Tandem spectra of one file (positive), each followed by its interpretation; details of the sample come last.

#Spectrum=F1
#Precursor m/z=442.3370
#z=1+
83.0487=32,
95.0490=32,
97.0646=43 "C6H9O+",
99.0441=45 "C5H7O2+",
99.0802=88 "C6H11O+",
101.0598=30,
101.0961=30,
115.0750=88 "C6H11O2+",
117.0545=48 "C5H9O3+",
117.0908=999 "C6H13O2+",
133.0649=39,
161.0954=32,
165.0915=35,
175.1329=307 "C9H19O3+",
233.1754=107 "C12H25O4+",
251.1860=56 "C12H27O5+",
344.2946=33,
367.2685=32,
425.3094=134 "C21H45O8+",
438.1927=32
Assignment: Likely PPG (7), CC(O)COC(C)COC(C)COC(C)COC(C)COC(C)COC(C)CO or a close isomer (C21H44O8, [M+NH4]+). Class: Organooxygen compounds. Observed at 4.0 min.
Chance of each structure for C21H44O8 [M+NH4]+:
0.42 PPG (7), CC(O)COC(C)COC(C)COC(C)COC(C)COC(C)COC(C)CO
0.10 OCCCOCCCOCCCOCCCOCCCOCCCOCCCO
0.07 CC(O)COCC(C)OCC(C)OCC(C)OCC(C)OCC(C)OCC(C)O
0.41 not listed

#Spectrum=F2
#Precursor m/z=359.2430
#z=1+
79.0543=458 "C6H7+",
81.0699=222 "C6H9+",
83.0492=74 "C5H7O+",
83.0856=458 "C6H11+",
95.0854=59 "C7H11+",
97.0648=76 "C6H9O+",
97.1011=999 "C7H13+",
107.0854=384 "C8H11+",
111.0805=67 "C7H11O+",
115.0751=65 "C6H11O2+",
125.0596=99 "C7H9O2+",
125.0960=839,
135.0806=32,
143.0701=192 "C7H11O3+",
143.1065=156 "C8H15O2+",
161.0809=50 "C7H13O4+",
175.0963=56 "C8H15O4+",
189.1116=62 "C9H17O4+",
199.1328=103 "C11H19O3+",
217.1429=64 "C11H21O4+",
267.1948=32,
359.2435=247 "C19H35O6+ precursor"
Assignment: Ion formula probably C19H35O6+. The call may need more than this one scan. Observed at 3.9 min.

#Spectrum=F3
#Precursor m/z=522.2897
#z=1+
83.0855=96 "C6H11+",
97.1011=348 "C7H13+",
99.0439=88 "C5H7O2+",
107.0853=118 "C8H11+",
109.1008=95 "C8H13+",
125.0959=507,
133.1005=149 "C10H13+",
151.1114=106 "C10H15O+",
153.0908=135 "C9H13O2+",
161.0962=131 "C11H13O+",
171.1014=200 "C9H15O3+",
179.1063=156 "C11H15O2+",
189.1118=586 "C9H17O4+",
197.1168=345 "C11H17O3+",
215.1272=149 "C11H19O4+",
225.1115=126 "C12H17O4+",
227.1276=999 "C12H19O4+",
245.1380=841 "C12H21O5+",
281.1378=95 "C15H21O5+",
317.1590=365 "C15H25O7+",
469.2422=170 "C24H37O9+",
487.2530=599 "C24H39O10+"
Assignment: Ion formula probably C24H44NO11+. Observed at 4.1 min.

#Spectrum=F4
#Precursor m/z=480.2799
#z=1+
81.0699=61 "C6H9+",
83.0855=147 "C6H11+",
95.0854=71 "C7H11+",
97.1011=387 "C7H13+",
107.0854=143 "C8H11+",
109.1011=546 "C8H13+",
119.0853=73 "C9H11+",
125.0960=701,
135.0802=100,
137.0963=86 "C9H13O+",
153.0910=58 "C9H13O2+",
155.1065=415 "C9H15O2+",
171.1016=185 "C9H15O3+",
173.1171=909 "C9H17O3+",
189.1119=792 "C9H17O4+",
227.1276=948 "C12H19O4+",
229.1436=140 "C12H21O4+",
245.1380=999 "C12H21O5+",
275.1487=779 "C13H23O6+",
399.2365=161 "C21H35O7+",
427.2320=236 "C22H35O8+",
445.2430=628 "C22H37O9+"
Assignment: Ion formula probably C22H42NO10+. Observed at 4.0 min.

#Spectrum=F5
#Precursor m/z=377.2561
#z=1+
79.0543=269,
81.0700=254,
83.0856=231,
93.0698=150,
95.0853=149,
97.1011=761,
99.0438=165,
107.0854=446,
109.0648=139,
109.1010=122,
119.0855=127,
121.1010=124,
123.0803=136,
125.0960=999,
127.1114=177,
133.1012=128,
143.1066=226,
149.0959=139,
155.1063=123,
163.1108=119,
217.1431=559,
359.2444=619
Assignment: By mass alone: 155.1063 C9H15O2+, 149.0959 C10H13O+, 143.1066 C8H15O2+, 133.1012 C10H13+, 127.1114 C8H15O+, 123.0803 C8H11O+, 121.1010 C9H13+, 119.0855 C9H11+, 109.1010 C8H13+, 109.0648 C7H9O+, 107.0854 C8H11+, 99.0438 C5H7O2+, 97.1011 C7H13+, 95.0853 C7H11+, 93.0698 C7H9+, 83.0856 C6H11+, 81.0700 C6H9+, 79.0543 C6H7+. Tentative formulas, best first: C18H38N2O4P+ (score 0.37, explains 100%); C23H34N2NaO+ (score 0.09, explains 88%). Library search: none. Observed at 4.0 min.

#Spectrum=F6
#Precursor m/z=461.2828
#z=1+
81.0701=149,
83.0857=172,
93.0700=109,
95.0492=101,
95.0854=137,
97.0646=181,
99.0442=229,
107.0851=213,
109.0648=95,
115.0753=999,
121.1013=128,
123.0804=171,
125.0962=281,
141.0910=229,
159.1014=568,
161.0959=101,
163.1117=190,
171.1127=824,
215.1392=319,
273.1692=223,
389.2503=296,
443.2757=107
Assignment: Tentative formulas, best first: C26H41N2O3S+ (score 0.68, explains 92%). Top candidate: [M+H]+ of C26H40N2O3S. Assuming C26H41N2O3S+: assigned ions: 389.2503 C24H37O2S+, 215.1392 C10H19N2O3+, 171.1127 C8H15N2O2+, 163.1117 C11H15O+, 161.0959 C11H13O+, 159.1014 C8H15O3+, 141.0910 C8H13O2+, 123.0804 C8H11O+, 121.1013 C9H13+, 115.0753 C6H11O2+, 109.0648 C7H9O+, 107.0851 C8H11+, 99.0442 C5H7O2+, 97.0646 C6H9O+, 95.0854 C7H11+, 95.0492 C6H7O+, 93.0700 C7H9+, 83.0857 C6H11+, 81.0701 C6H9+. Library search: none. Observed at 4.1 min.

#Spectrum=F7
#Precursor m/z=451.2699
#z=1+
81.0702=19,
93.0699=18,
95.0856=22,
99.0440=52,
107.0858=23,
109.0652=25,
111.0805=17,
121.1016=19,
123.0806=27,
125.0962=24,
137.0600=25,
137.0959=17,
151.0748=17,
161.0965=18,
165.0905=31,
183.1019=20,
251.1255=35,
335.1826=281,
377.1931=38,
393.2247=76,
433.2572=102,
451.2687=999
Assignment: By mass alone: 137.0959 C9H13O+, 137.0600 C8H9O2+, 123.0806 C8H11O+, 121.1016 C9H13+, 111.0805 C7H11O+, 109.0652 C7H9O+, 107.0858 C8H11+, 99.0440 C5H7O2+, 95.0856 C7H11+, 93.0699 C7H9+, 81.0702 C6H9+. No confident formula. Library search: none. Observed at 4.0 min.

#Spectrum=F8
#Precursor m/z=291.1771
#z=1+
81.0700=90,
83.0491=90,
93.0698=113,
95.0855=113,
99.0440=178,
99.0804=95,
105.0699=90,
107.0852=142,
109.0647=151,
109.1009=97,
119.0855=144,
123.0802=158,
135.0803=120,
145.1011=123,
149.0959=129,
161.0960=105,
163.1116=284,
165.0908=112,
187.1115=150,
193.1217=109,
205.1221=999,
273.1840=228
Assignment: By mass alone: 163.1116 C11H15O+, 149.0959 C10H13O+, 145.1011 C11H13+, 123.0802 C8H11O+, 119.0855 C9H11+, 109.1009 C8H13+, 109.0647 C7H9O+, 107.0852 C8H11+, 105.0699 C8H9+, 99.0804 C6H11O+, 95.0855 C7H11+, 93.0698 C7H9+, 83.0491 C5H7O+, 81.0700 C6H9+. No confident formula. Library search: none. Observed at 4.0 min.

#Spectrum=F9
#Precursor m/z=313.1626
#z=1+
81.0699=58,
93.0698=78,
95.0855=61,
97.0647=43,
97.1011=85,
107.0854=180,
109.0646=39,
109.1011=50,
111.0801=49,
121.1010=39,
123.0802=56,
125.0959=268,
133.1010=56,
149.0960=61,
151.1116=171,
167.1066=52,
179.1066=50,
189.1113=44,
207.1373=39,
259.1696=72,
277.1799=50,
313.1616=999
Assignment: By mass alone: 151.1116 C10H15O+, 149.0960 C10H13O+, 133.1010 C10H13+, 123.0802 C8H11O+, 121.1010 C9H13+, 111.0801 C7H11O+, 109.1011 C8H13+, 109.0646 C7H9O+, 107.0854 C8H11+, 97.1011 C7H13+, 97.0647 C6H9O+, 95.0855 C7H11+, 93.0698 C7H9+, 81.0699 C6H9+. No confident formula. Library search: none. Observed at 3.9 min.

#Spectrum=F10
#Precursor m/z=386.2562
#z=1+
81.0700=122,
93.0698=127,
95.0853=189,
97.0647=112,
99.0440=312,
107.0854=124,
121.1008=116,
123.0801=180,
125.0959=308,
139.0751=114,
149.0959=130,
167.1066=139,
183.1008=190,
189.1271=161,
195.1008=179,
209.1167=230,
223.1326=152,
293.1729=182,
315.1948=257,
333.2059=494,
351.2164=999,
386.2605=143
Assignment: By mass alone: 149.0959 C10H13O+, 123.0801 C8H11O+, 121.1008 C9H13+, 107.0854 C8H11+, 99.0440 C5H7O2+, 97.0647 C6H9O+, 95.0853 C7H11+, 93.0698 C7H9+, 81.0700 C6H9+. No confident formula. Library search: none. Observed at 4.0 min.

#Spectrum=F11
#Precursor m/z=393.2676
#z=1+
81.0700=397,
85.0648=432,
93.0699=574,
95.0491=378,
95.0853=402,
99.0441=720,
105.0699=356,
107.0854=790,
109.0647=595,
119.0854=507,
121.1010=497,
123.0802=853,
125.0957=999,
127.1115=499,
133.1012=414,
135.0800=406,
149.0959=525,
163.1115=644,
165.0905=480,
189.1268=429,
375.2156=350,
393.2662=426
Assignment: By mass alone: 163.1115 C11H15O+, 149.0959 C10H13O+, 133.1012 C10H13+, 127.1115 C8H15O+, 123.0802 C8H11O+, 121.1010 C9H13+, 119.0854 C9H11+, 109.0647 C7H9O+, 107.0854 C8H11+, 105.0699 C8H9+, 99.0441 C5H7O2+, 95.0853 C7H11+, 95.0491 C6H7O+, 93.0699 C7H9+, 85.0648 C5H9O+, 81.0700 C6H9+. Tentative formulas, best first: C20H41O5S+ (score 0.40, explains 100%). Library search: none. Observed at 4.0 min.

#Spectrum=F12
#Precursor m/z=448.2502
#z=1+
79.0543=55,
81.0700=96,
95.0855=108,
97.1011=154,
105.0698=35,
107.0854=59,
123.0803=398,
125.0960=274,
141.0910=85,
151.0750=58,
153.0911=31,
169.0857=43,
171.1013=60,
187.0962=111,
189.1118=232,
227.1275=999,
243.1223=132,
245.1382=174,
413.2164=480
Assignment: By mass alone: 171.1013 C9H15O3+, 141.0910 C8H13O2+, 123.0803 C8H11O+, 107.0854 C8H11+, 97.1011 C7H13+, 95.0855 C7H11+, 81.0700 C6H9+, 79.0543 C6H7+. No confident formula. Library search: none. Observed at 4.1 min.

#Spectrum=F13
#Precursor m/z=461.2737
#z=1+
83.0857=64 "C6H11+",
93.0698=22 "C7H9+",
95.0854=23 "C7H11+",
97.0647=43 "C6H9O+",
99.0439=85 "C5H7O2+",
107.0854=34 "C8H11+",
115.0752=257 "C6H11O2+",
121.1012=22 "C9H13+",
125.0957=42,
128.1069=26,
141.0911=63 "C8H13O2+",
149.0956=21 "C10H13O+",
159.1015=129 "C8H15O3+",
163.1112=27 "C11H15O+",
171.1127=224,
215.1390=77,
273.1695=51 "C14H25O5+",
287.1461=24 "C12H24NaO6+",
371.2397=110 "C18H36NaO6+",
389.2508=46 "C18H38NaO7+",
443.2732=33,
461.2717=999 "C21H42NaO9+ precursor"
Assignment: Ion formula probably C21H42NaO9+. This ion alone may not settle the call. Observed at 4.0 min.

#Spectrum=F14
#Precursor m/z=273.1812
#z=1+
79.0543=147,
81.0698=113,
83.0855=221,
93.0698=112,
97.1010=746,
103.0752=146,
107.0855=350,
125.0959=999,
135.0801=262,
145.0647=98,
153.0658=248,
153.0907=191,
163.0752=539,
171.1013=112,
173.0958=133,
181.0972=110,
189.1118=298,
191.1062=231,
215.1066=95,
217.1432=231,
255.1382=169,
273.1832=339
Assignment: Tentative formulas, best first: C13H25N2O4+ (score 0.82, explains 87%). Top candidate: [M+H]+ of C13H24N2O4. Assuming C13H25N2O4+: fragments: 217.1432 C11H21O4+, 191.1062 C12H15O2+, 189.1118 C9H17O4+, 173.0958 C12H13O+, 171.1013 C9H15O3+, 163.0752 C10H11O2+, 153.0907 C9H13O2+, 145.0647 C10H9O+, 107.0855 C8H11+, 103.0752 C5H11O2+, 97.1010 C7H13+, 93.0698 C7H9+, 83.0855 C6H11+, 81.0698 C6H9+, 79.0543 C6H7+. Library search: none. Observed at 4.1 min.

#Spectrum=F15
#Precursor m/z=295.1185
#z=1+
81.0699=292 "C6H9+",
93.0698=232 "C7H9+",
95.0491=218 "C6H7O+",
95.0854=297 "C7H11+",
107.0855=247 "C8H11+",
109.0648=232 "C7H9O+",
121.1009=232 "C9H13+",
125.0596=450 "C7H9O2+",
127.1114=248 "C8H15O+",
137.0596=229 "C8H9O2+",
153.0541=255 "C8H9O3+",
155.0700=326 "C8H11O3+",
163.1116=230 "C11H15O+",
167.0701=999 "C9H11O3+",
179.0699=222 "C10H11O3+",
183.0652=242 "C9H11O4+",
191.1062=278 "C12H15O2+",
209.1169=838 "C12H17O3+",
211.0597=253 "C10H11O5+",
221.1169=649 "C13H17O3+",
277.1795=225,
295.1172=633 "C15H19O6+ precursor"
Assignment: Ion formula probably C15H19O6+. Observed at 3.9 min.
Chance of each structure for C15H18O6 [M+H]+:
0.12 Tutin, C=C(C)C1C2OC(=O)C1C1(O)C3OC3C3(CO3)C1(C)C2O
0.04 Corianin, C=C(C)C1C2OC(=O)C1C1(O)C3OC3C3(O)COC2C31C
0.84 not listed

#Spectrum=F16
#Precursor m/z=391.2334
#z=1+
81.0700=317 "C6H9+",
83.0856=790 "C6H11+",
93.0697=371 "C7H9+",
97.1011=496 "C7H13+",
99.0442=372 "C5H7O2+",
107.0854=432 "C8H11+",
109.0647=327 "C7H9O+",
111.0803=567 "C7H11O+",
119.0853=292 "C9H11+",
121.1013=264 "C9H13+",
123.0803=304 "C8H11O+",
125.0960=999,
135.0801=400,
149.0230=824 "C8H5O3+",
149.0959=282 "C10H13O+",
161.0961=308 "C11H13O+",
163.1114=257 "C11H15O+",
175.0964=369 "C8H15O4+",
189.1119=425 "C9H17O4+",
227.1273=299 "C12H19O4+",
245.1368=465,
373.2292=564
Assignment: Ion formula probably C19H35O8+. Observed at 3.9 min.

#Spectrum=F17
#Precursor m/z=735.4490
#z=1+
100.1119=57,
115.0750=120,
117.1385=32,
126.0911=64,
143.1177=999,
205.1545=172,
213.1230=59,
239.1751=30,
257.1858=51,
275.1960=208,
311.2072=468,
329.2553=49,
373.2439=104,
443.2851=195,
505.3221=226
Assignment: By mass alone: 143.1177 C7H15N2O+, 126.0911 C7H12NO+, 115.0750 C6H11O2+, 100.1119 C6H14N+. Tentative formulas, best first: C33H63N6O12+ (score 0.10, explains 100%). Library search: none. Observed at 4.1 min.

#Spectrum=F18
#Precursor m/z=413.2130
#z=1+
79.0543=299 "C6H7+",
81.0699=455 "C6H9+",
83.0856=139 "C6H11+",
93.0697=63 "C7H9+",
95.0854=559 "C7H11+",
97.1011=491 "C7H13+",
101.0231=50 "C4H5O3+",
105.0698=191 "C8H9+",
107.0854=148 "C8H11+",
109.1012=40,
123.0802=999 "C8H11O+",
125.0959=560,
135.0803=67,
141.0907=196 "C8H13O2+",
151.0751=94 "C9H11O2+",
153.0907=67 "C9H13O2+",
169.0855=71 "C9H13O3+",
171.1012=91 "C9H15O3+",
187.0961=190 "C9H15O4+",
189.1118=355 "C9H17O4+",
227.1275=597 "C12H19O4+",
413.2152=407 "C19H34NaO8+ precursor"
Assignment: Ion formula probably C19H34NaO8+. Observed at 4.1 min.

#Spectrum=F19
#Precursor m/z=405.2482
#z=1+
79.0543=193 "C6H7+",
81.0699=101 "C6H9+",
83.0855=191 "C6H11+",
93.0697=75 "C7H9+",
97.0647=63 "C6H9O+",
97.1011=752 "C7H13+",
107.0854=282 "C8H11+",
109.0646=73 "C7H9O+",
115.0752=112 "C6H11O2+",
125.0960=999,
135.0801=83,
137.0596=102 "C8H9O2+",
143.1062=113 "C8H15O2+",
153.0906=153 "C9H13O2+",
159.1014=187 "C8H15O3+",
171.1012=160 "C9H15O3+",
189.1118=643 "C9H17O4+",
217.1431=462 "C11H21O4+",
227.1274=268 "C12H19O4+",
245.1381=393 "C12H21O5+",
369.2281=181 "C20H33O6+",
387.2377=475 "C20H35O7+"
Assignment: Ion formula probably C20H37O8+. Observed at 4.1 min.

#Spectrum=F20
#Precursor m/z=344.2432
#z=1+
99.0439=371 "C5H7O2+",
105.0701=37,
109.0647=125 "C7H9O+",
123.0804=47 "C8H11O+",
127.1115=258 "C8H15O+",
135.0803=34,
137.0958=65 "C9H13O+",
145.1011=67 "C11H13+",
155.1065=124 "C9H15O2+",
163.1112=123 "C11H15O+",
175.1111=39,
187.1115=119 "C13H15O+",
193.1217=65,
205.1221=999,
211.1323=76 "C12H19O3+",
223.1326=968,
273.1839=99 "C18H25O2+",
291.1950=578 "C18H27O3+",
309.2055=553 "C18H29O4+"
Assignment: C18H34NO5+; most likely C18H30O5 as [M+NH4]+. No structure assigned. Observed at 4.0 min.

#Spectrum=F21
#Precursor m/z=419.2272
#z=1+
83.0491=95 "C5H7O+",
83.0855=87 "C6H11+",
97.1010=53 "C7H13+",
101.0596=537 "C5H9O2+",
111.0439=931 "C6H7O2+",
111.0802=43 "C7H11O+",
125.0959=86,
129.0544=999 "C6H9O3+",
147.0650=462 "C6H11O4+",
157.0857=33,
175.0964=46 "C8H15O4+",
183.1013=219 "C10H15O3+",
189.1122=41 "C9H17O4+",
201.1118=977 "C10H17O4+",
213.1119=87 "C11H17O4+",
227.1275=88 "C12H19O4+",
231.1221=30,
245.1371=32,
329.1583=44 "C16H25O7+",
401.2179=58 "C20H33O8+"
Assignment: Tentatively (AA-BD)2 linear, O=C(O)CCCCC(=O)OCCCCOC(=O)CCCCC(=O)OCCCCO or a related isomer (C20H34O9, [M+H]+). Observed at 4.1 min.
Chance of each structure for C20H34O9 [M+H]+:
0.30 (AA-BD)2 linear, O=C(O)CCCCC(=O)OCCCCOC(=O)CCCCC(=O)OCCCCO
0.70 not listed

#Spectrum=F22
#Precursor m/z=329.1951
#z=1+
79.0544=133 "C6H7+",
81.0699=183 "C6H9+",
83.0491=229 "C5H7O+",
93.0697=204 "C7H9+",
107.0854=171 "C8H11+",
109.1011=185 "C8H13+",
111.0439=952 "C6H7O2+",
111.0804=266 "C7H11O+",
119.0853=112 "C9H11+",
121.1010=292 "C9H13+",
131.0855=153 "C10H11+",
135.1166=411 "C10H15+",
145.1010=271 "C11H13+",
149.0956=142 "C10H13O+",
153.1272=590 "C10H17O+",
163.1116=999 "C11H15O+",
173.0958=233 "C12H13O+",
181.1220=983 "C11H17O2+",
191.1064=705,
209.1168=280 "C12H17O3+",
227.1275=696 "C12H19O4+",
329.1945=615 "C17H29O6+ precursor"
Assignment: Ion formula probably C17H29O6+. The call may need more than this one scan. Observed at 4.0 min.

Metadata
Species named by the depositors: Homo sapiens
MS platform: Q Exactive
Preparation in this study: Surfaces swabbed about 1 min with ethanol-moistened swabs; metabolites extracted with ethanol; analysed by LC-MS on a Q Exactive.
Extract: ethanol
Material: surface swab
Setting: house
Dataset: Homechem LCMS data
